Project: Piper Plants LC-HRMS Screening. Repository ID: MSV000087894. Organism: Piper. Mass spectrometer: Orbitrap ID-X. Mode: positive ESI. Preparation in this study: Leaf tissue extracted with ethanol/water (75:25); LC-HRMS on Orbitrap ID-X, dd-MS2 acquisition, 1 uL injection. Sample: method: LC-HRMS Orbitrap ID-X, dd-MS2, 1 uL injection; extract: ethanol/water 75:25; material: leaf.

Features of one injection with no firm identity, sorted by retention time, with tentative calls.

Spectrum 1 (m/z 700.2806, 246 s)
85.0284 41 [C4H5O2+]
137.0599 1000 [C8H9O2+]
151.0747 25
161.0599 228 [C10H9O2+]
175.0757 332 [C11H11O2+]
187.0754 185 [C12H11O2+]
199.0753 65 [C13H11O2+]
217.0864 24
219.0816 30
247.0754 62 [C17H11O2+]
251.1070 247 [C17H15O2+]
259.0751 20
263.1076 34
279.1019 533 [C18H15O3+]
279.1363 29
291.1022 133 [C19H15O3+]
292.1099 25
311.0857 32
311.1278 744 [C19H19O4+]
323.1278 174 [C20H19O4+]
-> [M+NH4]+ of C32H42O16; a weak lead is COc1cc(C2Oc3c(OC)cc(C=CCOC4OC(CO)C(O)C(O)C4O)cc3C2CO)ccc1OC1OC(CO)C(O)C(O)C1O or something close to it. Class: 2-arylbenzofuran flavonoids. Confidence 0.53.

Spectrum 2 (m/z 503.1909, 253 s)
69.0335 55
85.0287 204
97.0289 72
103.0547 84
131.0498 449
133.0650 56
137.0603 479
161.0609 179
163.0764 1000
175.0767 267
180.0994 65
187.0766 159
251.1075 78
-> Fragments with one fitting formula: 97.0289 C5H5O2+, 85.0287 C4H5O2+, 69.0335 C4H5O+. Formula: undetermined. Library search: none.

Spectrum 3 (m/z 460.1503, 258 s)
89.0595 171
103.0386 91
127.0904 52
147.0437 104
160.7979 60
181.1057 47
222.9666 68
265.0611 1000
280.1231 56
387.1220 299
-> Candidate ion formulas, none certain: C25H22N3O6+ (score 0.64, explains 81%). Top candidate: [M+H]+ of C25H21N3O6. If C25H22N3O6+: main product ions: 387.1220 C24H19O5+, 265.0611 C15H9N2O3+, 147.0437 C9H7O2+, 103.0386 C4H7O3+. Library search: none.
